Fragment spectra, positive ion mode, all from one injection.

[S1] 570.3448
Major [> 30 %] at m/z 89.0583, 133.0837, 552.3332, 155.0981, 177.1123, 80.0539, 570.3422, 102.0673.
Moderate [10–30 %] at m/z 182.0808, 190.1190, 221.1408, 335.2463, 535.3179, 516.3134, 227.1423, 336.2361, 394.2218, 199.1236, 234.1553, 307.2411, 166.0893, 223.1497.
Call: Likely formula C33H47NO7 ([M+H]+, ion C33H48NO7+). This scan alone may not settle the call. RT 4.4 min.
Annotated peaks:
  182.0808 C9H12NO3+
  227.1423 C16H19O+
  307.2411 C23H31+
  336.2361 C16H34NO6+
  394.2218 C21H32NO6+ loss of C12H16O
  516.3134 C33H42NO4+ loss of 3 H2O
  552.3332 C33H46NO6+ loss of H2O
  570.3422 C33H48NO7+ (precursor)

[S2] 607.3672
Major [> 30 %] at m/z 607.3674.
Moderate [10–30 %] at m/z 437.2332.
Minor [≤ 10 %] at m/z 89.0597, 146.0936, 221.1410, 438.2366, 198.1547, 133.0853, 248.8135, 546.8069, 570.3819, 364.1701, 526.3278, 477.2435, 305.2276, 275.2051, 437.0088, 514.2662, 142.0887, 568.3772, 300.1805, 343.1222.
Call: By mass alone: 89.0597 C4H9O2+. Possible markers: 89.0597 (polyethylene glycol unit). RT 4.7 min.

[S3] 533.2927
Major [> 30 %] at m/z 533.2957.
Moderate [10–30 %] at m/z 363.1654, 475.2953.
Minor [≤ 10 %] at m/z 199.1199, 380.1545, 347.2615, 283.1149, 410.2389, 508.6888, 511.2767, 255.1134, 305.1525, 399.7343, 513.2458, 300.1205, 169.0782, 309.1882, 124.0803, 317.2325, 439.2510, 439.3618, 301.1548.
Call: Ion formula probably C30H45O6S+. This ion alone may not settle the call. RT 4.7 min.

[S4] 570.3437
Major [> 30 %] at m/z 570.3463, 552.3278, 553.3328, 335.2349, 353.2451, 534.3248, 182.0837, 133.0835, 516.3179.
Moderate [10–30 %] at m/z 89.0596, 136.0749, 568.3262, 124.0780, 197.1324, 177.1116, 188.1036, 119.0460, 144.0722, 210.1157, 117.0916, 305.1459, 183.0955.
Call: Neutral losses: H2O to 552.3278, 2 H2O to 534.3248. By mass alone: 117.0916 C6H13O2+, 89.0596 C4H9O2+. Possible markers: 89.0596 (polyethylene glycol unit). RT 4.3 min.

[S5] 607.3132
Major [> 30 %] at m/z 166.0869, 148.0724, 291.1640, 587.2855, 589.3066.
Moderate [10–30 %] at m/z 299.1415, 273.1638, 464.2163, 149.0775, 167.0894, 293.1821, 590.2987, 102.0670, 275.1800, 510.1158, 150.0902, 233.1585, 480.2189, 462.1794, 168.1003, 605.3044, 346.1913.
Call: Likely formula C33H42N4O7 ([M+H]+, ion C33H43N4O7+). Class: Tetrapyrroles and derivatives. This scan alone may not settle the call. RT 4.3 min.
Annotated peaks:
  150.0902 C9H12NO+
  166.0869 C9H12NO2+
  168.1003 C9H14NO2+
  233.1585 C9H21N4O3+
  273.1638 C21H21+
  275.1800 C21H23+
  291.1640 C11H23N4O5+
  299.1415 C22H19O+
  346.1913 C22H24N3O+
  480.2189 C31H30NO4+ loss of C2H13N3O3

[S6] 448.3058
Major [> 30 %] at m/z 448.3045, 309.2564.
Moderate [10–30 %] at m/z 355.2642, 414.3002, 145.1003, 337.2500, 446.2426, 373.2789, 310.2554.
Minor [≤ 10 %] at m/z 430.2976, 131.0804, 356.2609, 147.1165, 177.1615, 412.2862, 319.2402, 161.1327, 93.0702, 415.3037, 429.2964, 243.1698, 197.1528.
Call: Ion formula probably C26H42NO5+. RT 4.6 min.
Annotated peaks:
  93.0702 C7H9+
  145.1003 C11H13+
  147.1165 C11H15+
  161.1327 C12H17+
  177.1615 C13H21+
  197.1528 C12H21O2+
  309.2564 C23H33+ loss of C3H9NO5
  319.2402 C24H31+ loss of C2H11NO5
  337.2500 C24H33O+ loss of C2H9NO4
  355.2642 C24H35O2+ loss of C2H7NO3
  412.2862 C26H38NO3+ loss of 2 H2O
  448.3045 C26H42NO5+ (precursor)

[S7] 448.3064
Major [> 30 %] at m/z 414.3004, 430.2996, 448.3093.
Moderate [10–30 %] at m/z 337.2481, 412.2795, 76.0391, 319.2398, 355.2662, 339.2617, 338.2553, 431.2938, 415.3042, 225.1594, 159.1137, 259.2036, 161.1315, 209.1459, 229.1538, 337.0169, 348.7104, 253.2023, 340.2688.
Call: Ion formula C26H42NO5+; adduct and structure open. RT 4.6 min.

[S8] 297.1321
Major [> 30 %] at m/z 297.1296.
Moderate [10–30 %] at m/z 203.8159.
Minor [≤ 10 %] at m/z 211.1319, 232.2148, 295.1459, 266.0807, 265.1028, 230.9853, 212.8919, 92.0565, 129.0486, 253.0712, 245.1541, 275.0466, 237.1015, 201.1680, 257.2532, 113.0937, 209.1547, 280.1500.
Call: Ion formula probably C13H22NaO6+. This scan alone may not settle the call. RT 4.4 min.

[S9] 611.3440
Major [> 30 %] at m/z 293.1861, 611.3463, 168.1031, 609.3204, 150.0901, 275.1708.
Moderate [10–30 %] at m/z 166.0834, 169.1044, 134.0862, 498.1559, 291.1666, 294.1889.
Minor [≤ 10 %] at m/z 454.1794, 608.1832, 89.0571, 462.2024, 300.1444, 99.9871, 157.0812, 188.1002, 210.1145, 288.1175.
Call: Likely formula C33H46N4O7 ([M+H]+, ion C33H47N4O7+). This scan alone may not settle the call. RT 4.4 min.
Annotated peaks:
  150.0901 C9H12NO+
  188.1002 C7H14N3O3+
  275.1708 C11H23N4O4+
  288.1175 C11H18N3O6+
  300.1444 C14H22NO6+
  454.1794 C25H28NO7+ loss of C8H19N3
  611.3463 C33H47N4O7+ (precursor)

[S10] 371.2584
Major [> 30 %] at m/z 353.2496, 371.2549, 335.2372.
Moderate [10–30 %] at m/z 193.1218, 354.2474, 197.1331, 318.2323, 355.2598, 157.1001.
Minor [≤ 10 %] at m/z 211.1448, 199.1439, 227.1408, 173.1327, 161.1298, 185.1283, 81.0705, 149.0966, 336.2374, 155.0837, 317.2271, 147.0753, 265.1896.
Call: Ion formula C24H35O3+; adduct and structure open. Possibly formed in the source. RT 4.4 min.

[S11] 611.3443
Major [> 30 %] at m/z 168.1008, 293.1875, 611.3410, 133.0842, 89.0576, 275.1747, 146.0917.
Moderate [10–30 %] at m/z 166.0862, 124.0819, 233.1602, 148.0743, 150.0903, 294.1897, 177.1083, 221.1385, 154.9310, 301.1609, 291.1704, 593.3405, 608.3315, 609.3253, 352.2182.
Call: Likely formula C33H46N4O7 ([M+H]+, ion C33H47N4O7+). This scan alone may not settle the call. RT 4.4 min.
Annotated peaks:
  146.0917 C5H12N3O2+
  148.0743 C9H10NO+
  150.0903 C9H12NO+
  166.0862 C9H12NO2+
  168.1008 C9H14NO2+
  233.1602 C9H21N4O3+
  275.1747 C16H23N2O2+
  293.1875 C21H25O+
  301.1609 C15H25O6+
  611.3410 C33H47N4O7+ (precursor)

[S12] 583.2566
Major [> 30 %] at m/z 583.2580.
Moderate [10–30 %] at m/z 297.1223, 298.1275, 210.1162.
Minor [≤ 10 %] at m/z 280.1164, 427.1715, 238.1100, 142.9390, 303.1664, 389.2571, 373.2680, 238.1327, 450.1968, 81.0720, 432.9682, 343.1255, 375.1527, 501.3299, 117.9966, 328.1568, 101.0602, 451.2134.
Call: Likely formula C33H34N4O6 ([M+H]+, ion C33H35N4O6+). This scan alone may not settle the call. RT 4.8 min.
Annotated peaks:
  101.0602 C5H9O2+
  238.1327 C15H16N3+
  280.1164 C14H18NO5+
  297.1223 C17H17N2O3+
  298.1275 C14H20NO6+
  343.1255 C18H19N2O5+
  375.1527 C19H23N2O6+
  451.2134 C28H27N4O2+ loss of C5H8O4
  583.2580 C33H35N4O6+ (precursor)

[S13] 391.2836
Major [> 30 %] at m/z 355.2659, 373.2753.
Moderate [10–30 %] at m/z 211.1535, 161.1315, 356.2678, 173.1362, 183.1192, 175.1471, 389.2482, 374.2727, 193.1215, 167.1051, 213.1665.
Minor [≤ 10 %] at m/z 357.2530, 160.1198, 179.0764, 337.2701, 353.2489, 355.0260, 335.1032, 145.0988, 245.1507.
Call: Ion formula C24H39O4+; adduct and structure open. RT 4.4 min.

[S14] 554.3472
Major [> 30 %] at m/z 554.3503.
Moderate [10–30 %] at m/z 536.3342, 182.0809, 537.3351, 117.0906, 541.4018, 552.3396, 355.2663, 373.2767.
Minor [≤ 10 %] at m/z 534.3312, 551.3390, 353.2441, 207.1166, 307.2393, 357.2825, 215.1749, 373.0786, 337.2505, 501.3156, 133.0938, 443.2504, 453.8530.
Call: Ion formula C33H48NO6+; adduct and structure open. This scan alone may not settle the call. RT 4.8 min.

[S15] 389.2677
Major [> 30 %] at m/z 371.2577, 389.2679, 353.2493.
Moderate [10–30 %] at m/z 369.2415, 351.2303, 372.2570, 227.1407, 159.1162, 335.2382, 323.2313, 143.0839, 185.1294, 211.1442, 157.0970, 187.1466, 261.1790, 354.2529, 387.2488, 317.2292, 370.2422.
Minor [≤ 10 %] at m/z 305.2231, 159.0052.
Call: Ion formula C24H37O4+; adduct and structure open. RT 4.2 min.

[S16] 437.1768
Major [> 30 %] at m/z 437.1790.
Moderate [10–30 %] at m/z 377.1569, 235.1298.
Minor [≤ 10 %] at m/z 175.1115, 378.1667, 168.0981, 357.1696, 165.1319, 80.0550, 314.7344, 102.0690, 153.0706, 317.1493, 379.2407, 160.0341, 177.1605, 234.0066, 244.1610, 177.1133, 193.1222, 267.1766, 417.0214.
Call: Ion formula probably C20H30NaO9+. This scan alone may not settle the call. RT 4.3 min.

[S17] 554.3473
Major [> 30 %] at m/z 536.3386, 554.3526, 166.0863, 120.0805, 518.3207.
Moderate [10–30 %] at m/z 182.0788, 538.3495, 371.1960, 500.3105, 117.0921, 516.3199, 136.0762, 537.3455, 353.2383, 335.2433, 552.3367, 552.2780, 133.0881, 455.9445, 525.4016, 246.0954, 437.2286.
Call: Neutral losses: H2O to 536.3386, 2 H2O to 518.3207, 3 H2O to 500.3105. By mass alone: 120.0805 C8H10N+. Possible markers: 120.0805 (phenylalanine immonium). RT 4.8 min.

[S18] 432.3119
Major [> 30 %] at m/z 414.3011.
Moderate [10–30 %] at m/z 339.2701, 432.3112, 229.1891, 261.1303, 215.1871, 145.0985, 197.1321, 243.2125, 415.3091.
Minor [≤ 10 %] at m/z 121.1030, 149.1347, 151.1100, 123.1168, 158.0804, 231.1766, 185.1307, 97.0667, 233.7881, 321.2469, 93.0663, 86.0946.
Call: Ion formula probably C26H42NO4+. RT 4.6 min.
Annotated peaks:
  86.0946 C5H12N+
  123.1168 C9H15+
  151.1100 C10H15O+
  158.0804 C7H12NO3+
  185.1307 C14H17+
  197.1321 C15H17+
  414.3011 C26H40NO3+ loss of H2O
  432.3112 C26H42NO4+ (precursor)

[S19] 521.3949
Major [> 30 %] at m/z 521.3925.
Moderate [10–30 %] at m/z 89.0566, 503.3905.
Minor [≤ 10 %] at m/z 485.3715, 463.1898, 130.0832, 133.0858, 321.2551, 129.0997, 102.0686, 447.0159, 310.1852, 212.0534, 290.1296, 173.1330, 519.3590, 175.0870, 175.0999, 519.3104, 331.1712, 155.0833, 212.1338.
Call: Ion formula C30H53N2O5+; adduct and structure open. This scan alone may not settle the call. RT 4.6 min.

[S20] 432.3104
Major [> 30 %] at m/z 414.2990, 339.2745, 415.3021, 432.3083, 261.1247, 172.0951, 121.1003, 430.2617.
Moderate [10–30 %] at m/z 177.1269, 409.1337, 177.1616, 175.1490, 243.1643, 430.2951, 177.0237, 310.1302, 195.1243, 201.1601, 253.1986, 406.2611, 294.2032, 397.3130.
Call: Ion formula probably C26H42NO4+. RT 4.6 min.
Annotated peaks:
  121.1003 C9H13+
  172.0951 C8H14NO3+
  175.1490 C13H19+
  177.1269 C12H17O+
  177.1616 C13H21+
  294.2032 C17H28NO3+ loss of C9H14O
  414.2990 C26H40NO3+ loss of H2O
  432.3083 C26H42NO4+ (precursor)

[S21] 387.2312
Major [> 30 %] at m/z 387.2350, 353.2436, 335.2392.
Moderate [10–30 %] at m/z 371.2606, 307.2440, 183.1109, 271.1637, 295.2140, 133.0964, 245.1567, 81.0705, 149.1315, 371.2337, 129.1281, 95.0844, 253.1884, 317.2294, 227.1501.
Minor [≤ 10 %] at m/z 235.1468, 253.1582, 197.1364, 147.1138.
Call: Neutral losses: H2S to 353.2436. By mass alone: 129.1281 C8H17O+, 81.0705 C6H9+. RT 4.5 min.

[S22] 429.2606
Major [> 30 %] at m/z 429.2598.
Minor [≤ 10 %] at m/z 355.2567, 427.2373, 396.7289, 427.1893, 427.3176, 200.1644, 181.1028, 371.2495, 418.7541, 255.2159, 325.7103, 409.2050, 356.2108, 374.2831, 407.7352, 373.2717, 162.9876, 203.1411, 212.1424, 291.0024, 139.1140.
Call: Ion formula probably C24H38NaO5+. This scan alone may not settle the call. RT 4.7 min.

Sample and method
Species: Homo sapiens
Acquired on: maXis impact HD
This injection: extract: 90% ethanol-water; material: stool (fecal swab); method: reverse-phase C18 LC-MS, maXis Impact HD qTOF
Data set: American Gut Phase 1 - Metabolomics
